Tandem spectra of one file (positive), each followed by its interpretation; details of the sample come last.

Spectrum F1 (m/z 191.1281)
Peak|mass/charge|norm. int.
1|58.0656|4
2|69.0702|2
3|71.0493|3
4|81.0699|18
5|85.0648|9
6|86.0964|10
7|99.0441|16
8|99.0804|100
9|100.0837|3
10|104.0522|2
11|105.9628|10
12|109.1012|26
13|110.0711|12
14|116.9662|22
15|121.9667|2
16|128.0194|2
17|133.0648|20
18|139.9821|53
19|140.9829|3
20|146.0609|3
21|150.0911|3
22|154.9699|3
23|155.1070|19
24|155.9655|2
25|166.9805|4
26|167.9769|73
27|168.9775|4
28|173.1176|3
Neutral losses: 2 H2O to 155.1070. Fragments with one fitting formula: 86.0964 C5H12N+. It comes off at 1.8 min.

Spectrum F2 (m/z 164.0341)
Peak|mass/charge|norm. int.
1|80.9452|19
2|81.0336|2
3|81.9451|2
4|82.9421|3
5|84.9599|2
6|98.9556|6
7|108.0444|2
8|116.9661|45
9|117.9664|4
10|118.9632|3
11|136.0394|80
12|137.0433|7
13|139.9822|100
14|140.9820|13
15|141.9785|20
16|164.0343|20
Tentative composition C8H6NO3+. Much of the strong signal is not assigned to this ion. It comes off at 0.7 min.

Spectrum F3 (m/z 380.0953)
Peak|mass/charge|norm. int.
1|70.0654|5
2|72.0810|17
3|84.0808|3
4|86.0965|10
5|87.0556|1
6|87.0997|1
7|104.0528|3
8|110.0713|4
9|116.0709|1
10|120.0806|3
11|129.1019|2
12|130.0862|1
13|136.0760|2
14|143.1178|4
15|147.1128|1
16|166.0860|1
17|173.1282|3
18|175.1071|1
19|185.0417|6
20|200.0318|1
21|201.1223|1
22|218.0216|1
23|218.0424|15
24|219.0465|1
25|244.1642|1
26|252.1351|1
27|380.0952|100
Neutral losses: C6H10O5 to 218.0424. Fragments with one fitting formula: 136.0760 C8H10NO+, 120.0806 C8H10N+, 87.0556 C3H7N2O+, 86.0965 C5H12N+, 84.0808 C5H10N+, 72.0810 C4H10N+, 70.0654 C4H8N+. Commonly read as 120.0806 (phenylalanine immonium), 86.0965 (leucine or isoleucine immonium), 84.0808 (lysine or pipecolate immonium), though other structures fit. It comes off at 1.9 min.

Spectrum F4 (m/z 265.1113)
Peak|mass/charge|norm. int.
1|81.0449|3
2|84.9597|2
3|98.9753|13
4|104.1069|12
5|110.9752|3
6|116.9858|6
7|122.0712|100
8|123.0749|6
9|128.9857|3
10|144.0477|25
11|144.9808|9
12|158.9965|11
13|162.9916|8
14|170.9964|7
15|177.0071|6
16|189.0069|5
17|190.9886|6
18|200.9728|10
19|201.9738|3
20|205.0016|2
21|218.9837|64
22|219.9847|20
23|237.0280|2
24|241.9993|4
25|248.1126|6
Composition C12H17N4OS+; not identified further. It comes off at 0.2 min.

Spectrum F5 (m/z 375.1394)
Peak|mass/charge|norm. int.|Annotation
1|70.0655|6|C4H8N+
2|72.0811|9|C4H10N+
3|84.0808|2|
4|85.0283|2|
5|86.0966|10|C5H12N+
6|110.0711|3|
7|120.0807|5|C8H10N+
8|150.0547|7|C8H8NO2+
9|178.0498|100|C9H8NO3+
10|179.0536|11|
11|196.0600|20|C9H10NO4+
12|285.1850|2|
13|303.1945|5|
[M+NH4]+ of C15H19NO9; a weak lead is HMBOA + O-Hex, COc1ccc2c(c1)OC(OC1OC(CO)C(O)C(O)C1O)C(=O)N2 or something close to it. It comes off at 1.9 min.
Ranked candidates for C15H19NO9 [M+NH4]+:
  HMBOA + O-Hex, COc1ccc2c(c1)OC(OC1OC(CO)C(O)C(O)C1O)C(=O)N2 67%
  CON1C(=O)C(OC2OC(CO)C(O)C(O)C2O)Oc2ccccc21 5%
  COc1ccc2c(c1)OC(C1OC(CO)C(O)C(O)C1O)C(=O)N2O 4%
  something else 24%

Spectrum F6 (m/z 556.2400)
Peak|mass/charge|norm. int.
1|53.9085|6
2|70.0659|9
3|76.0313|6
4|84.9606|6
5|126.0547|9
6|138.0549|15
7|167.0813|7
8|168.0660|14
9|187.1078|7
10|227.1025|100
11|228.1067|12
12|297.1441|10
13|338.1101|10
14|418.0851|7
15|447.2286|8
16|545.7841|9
Fragments with one fitting formula: 168.0660 C8H10NO3+, 70.0659 C4H8N+. It comes off at 0.5 min.

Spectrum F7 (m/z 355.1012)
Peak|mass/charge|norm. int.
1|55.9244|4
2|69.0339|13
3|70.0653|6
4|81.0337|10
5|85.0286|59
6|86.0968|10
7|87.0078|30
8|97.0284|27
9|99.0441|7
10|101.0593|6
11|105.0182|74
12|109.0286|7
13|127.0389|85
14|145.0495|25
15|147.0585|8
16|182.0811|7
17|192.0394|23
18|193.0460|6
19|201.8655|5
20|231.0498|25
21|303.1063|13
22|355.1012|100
Fragments with one fitting formula: 105.0182 C3H5O4+, 87.0078 C3H3O3+, 86.0968 C5H12N+, 85.0286 C4H5O2+, 70.0653 C4H8N+, 69.0339 C4H5O+. Ranked ion formulas (unconfirmed): C10H20N4O8P+, score 0.16. It comes off at 0.6 min.

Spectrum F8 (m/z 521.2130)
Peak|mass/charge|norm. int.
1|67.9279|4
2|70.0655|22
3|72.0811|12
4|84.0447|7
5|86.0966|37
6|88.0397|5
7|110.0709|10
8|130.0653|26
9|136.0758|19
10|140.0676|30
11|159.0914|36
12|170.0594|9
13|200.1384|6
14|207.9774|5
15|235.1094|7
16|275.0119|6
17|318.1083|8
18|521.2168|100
Fragments with one fitting formula: 159.0914 C10H11N2+, 130.0653 C9H8N+, 110.0709 C5H8N3+, 88.0397 C3H6NO2+, 86.0966 C5H12N+, 84.0447 C4H6NO+, 72.0811 C4H10N+, 70.0655 C4H8N+. Commonly read as 159.0914 (tryptophan immonium), 130.0653 (indole methylene), 110.0709 (histidine immonium), though other structures fit. It comes off at 2.1 min.

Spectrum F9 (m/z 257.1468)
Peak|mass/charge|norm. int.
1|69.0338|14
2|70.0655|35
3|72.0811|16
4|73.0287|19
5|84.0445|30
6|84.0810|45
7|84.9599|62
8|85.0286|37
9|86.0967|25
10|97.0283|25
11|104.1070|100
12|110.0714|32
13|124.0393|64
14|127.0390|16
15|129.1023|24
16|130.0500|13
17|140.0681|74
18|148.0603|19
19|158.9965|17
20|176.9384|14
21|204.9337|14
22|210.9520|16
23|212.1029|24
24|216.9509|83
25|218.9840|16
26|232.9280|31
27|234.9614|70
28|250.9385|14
Fragments with one fitting formula: 104.1070 C5H14NO+, 86.0967 C5H12N+, 84.0810 C5H10N+, 73.0287 C3H5O2+, 72.0811 C4H10N+, 70.0655 C4H8N+. Commonly read as 104.1070 (choline), 86.0967 (leucine or isoleucine immonium), 84.0810 (lysine or pipecolate immonium), though other structures fit. It comes off at 0.3 min.

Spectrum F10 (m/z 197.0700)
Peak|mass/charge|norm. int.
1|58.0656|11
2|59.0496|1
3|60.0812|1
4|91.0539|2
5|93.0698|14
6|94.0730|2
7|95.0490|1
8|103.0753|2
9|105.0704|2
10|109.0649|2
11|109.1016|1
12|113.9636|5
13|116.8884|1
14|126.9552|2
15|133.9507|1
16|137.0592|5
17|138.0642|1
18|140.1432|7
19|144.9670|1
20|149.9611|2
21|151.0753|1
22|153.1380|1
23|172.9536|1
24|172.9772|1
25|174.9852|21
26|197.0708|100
Fragments with one fitting formula: 105.0704 C8H9+, 93.0698 C7H9+, 91.0539 C7H7+, 60.0812 C3H10N+, 59.0496 C3H7O+, 58.0656 C3H8N+. It comes off at 1.7 min.

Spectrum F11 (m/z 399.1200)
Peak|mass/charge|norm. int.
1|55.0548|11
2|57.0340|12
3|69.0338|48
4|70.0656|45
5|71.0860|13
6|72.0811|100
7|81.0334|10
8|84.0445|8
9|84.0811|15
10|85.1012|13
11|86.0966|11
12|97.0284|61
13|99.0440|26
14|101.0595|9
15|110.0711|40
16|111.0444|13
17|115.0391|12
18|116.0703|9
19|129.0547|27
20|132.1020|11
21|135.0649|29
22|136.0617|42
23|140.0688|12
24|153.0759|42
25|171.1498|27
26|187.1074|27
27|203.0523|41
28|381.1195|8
Fragments with one fitting formula: 171.1498 C9H19N2O+, 116.0703 C5H10NO2+, 115.0391 C5H7O3+, 111.0444 C6H7O2+, 86.0966 C5H12N+, 85.1012 C6H13+, 84.0811 C5H10N+, 84.0445 C4H6NO+, 72.0811 C4H10N+, 71.0860 C5H11+, 70.0656 C4H8N+, 69.0338 C4H5O+, 57.0340 C3H5O+, 55.0548 C4H7+. Commonly read as 70.0656 (proline immonium), though other structures fit. It comes off at 0.4 min.

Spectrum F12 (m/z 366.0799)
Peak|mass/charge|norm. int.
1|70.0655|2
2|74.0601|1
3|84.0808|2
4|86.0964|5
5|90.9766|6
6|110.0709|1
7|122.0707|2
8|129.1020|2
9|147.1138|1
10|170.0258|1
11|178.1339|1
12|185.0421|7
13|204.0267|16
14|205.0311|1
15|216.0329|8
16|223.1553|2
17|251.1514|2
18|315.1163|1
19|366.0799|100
Neutral losses: C6H10O5 to 204.0267. Fragments with one fitting formula: 122.0707 C6H8N3+, 110.0709 C5H8N3+, 86.0964 C5H12N+, 84.0808 C5H10N+, 74.0601 C3H8NO+, 70.0655 C4H8N+. Commonly read as 86.0964 (leucine or isoleucine immonium), though other structures fit. It comes off at 0.6 min.

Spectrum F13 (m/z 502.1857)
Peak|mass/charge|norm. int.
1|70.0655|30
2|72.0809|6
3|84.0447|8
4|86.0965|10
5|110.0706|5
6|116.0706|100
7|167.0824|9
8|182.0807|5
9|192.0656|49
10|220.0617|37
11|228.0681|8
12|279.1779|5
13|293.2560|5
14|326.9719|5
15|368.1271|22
Fragments with one fitting formula: 116.0706 C5H10NO2+, 86.0965 C5H12N+, 84.0447 C4H6NO+, 72.0809 C4H10N+, 70.0655 C4H8N+. Commonly read as 70.0655 (proline immonium), though other structures fit. It comes off at 1.6 min.

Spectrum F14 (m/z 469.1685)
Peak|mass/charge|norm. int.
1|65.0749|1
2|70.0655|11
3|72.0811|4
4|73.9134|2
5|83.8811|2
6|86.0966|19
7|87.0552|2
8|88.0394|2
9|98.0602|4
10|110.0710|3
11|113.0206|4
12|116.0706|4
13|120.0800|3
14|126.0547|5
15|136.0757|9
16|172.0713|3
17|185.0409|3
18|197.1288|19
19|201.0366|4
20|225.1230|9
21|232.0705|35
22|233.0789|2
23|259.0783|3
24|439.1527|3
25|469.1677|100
Fragments with one fitting formula: 120.0800 C8H10N+, 116.0706 C5H10NO2+, 88.0394 C3H6NO2+, 87.0552 C3H7N2O+, 86.0966 C5H12N+, 72.0811 C4H10N+, 70.0655 C4H8N+. Commonly read as 86.0966 (leucine or isoleucine immonium), 70.0655 (proline immonium), though other structures fit. It comes off at 2.0 min.

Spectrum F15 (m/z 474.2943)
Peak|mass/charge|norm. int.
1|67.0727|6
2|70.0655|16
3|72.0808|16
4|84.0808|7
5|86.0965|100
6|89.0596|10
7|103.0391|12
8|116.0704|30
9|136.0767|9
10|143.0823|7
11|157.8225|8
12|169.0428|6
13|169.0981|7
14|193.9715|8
Fragments with one fitting formula: 136.0767 C8H10NO+, 116.0704 C5H10NO2+, 103.0391 C4H7O3+, 89.0596 C4H9O2+, 86.0965 C5H12N+, 84.0808 C5H10N+, 72.0808 C4H10N+, 70.0655 C4H8N+. Commonly read as 86.0965 (leucine or isoleucine immonium), 70.0655 (proline immonium), though other structures fit. It comes off at 2.2 min.

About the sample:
Organism or sample type: Mus musculus
Mass spectrometer: Q Exactive
Preparation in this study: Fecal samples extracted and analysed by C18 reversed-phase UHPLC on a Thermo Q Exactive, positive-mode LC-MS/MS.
Sample: method: C18 RP UHPLC, Q Exactive, positive mode; medium: high-fat diet; material: feces; strain: C57BL/6N; treatment: sleep disruption; time: before sleep disruption; latitude and longitude as deposited: 42.06 N, 87.67 W
Data set: ONR MouseStudy
